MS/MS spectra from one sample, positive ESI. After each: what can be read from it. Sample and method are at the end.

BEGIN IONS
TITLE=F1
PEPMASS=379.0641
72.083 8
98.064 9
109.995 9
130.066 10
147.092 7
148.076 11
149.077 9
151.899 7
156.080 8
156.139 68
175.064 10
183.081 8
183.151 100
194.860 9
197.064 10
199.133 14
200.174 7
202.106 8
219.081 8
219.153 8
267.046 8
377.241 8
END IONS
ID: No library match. No formula scored well. Fragments with one fitting formula: 156.139 C9H18NO+, 130.066 C9H8N+. RT = 3.9 min

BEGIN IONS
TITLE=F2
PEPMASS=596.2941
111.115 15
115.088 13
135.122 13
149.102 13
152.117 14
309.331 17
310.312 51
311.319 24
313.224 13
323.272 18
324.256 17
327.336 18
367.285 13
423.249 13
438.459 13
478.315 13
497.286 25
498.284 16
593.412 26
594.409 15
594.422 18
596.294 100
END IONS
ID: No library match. No formula scored well. Fragments with one fitting formula: 115.088 C5H11N2O+, 111.115 C8H15+. RT = 9.5 min

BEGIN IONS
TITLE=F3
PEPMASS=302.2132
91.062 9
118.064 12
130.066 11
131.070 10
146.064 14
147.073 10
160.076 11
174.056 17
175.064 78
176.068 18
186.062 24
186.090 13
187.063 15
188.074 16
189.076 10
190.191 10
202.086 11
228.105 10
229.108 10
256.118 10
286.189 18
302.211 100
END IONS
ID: C19H28NO2+; most likely C19H27NO2 as [M+H]+. No structure assigned. RT = 10.4 min

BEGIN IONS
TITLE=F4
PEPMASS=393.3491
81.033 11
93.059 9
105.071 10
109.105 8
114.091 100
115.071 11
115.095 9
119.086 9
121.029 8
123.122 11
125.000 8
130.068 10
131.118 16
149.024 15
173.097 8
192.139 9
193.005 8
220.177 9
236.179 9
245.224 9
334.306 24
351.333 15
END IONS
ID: Best ion formula, uncertain: C24H45N2O2+. Confidence 0.69. RT = 7.5 min.
Peak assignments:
  m/z 81.033 C5H5O+
  m/z 105.071 C8H9+
  m/z 114.091 C6H12NO+
  m/z 119.086 C9H11+
  m/z 121.029 C7H5O2+
  m/z 131.118 C6H15N2O+
  m/z 173.097 C12H13O+
  m/z 192.139 C12H18NO+
  m/z 245.224 C13H29N2O2+ (C11H16 lost)

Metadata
Species named by the depositors: Homo sapiens
MS platform: maXis
Study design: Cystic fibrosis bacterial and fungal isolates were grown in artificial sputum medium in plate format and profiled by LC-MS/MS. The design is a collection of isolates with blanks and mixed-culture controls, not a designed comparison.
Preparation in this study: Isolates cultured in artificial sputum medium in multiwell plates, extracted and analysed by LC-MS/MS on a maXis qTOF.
Medium: artificial sputum medium
Material: culture
Dataset: CF Strains ASM Media
Keywords: Cystic Fibrosis, isolates, pathogen
Accession: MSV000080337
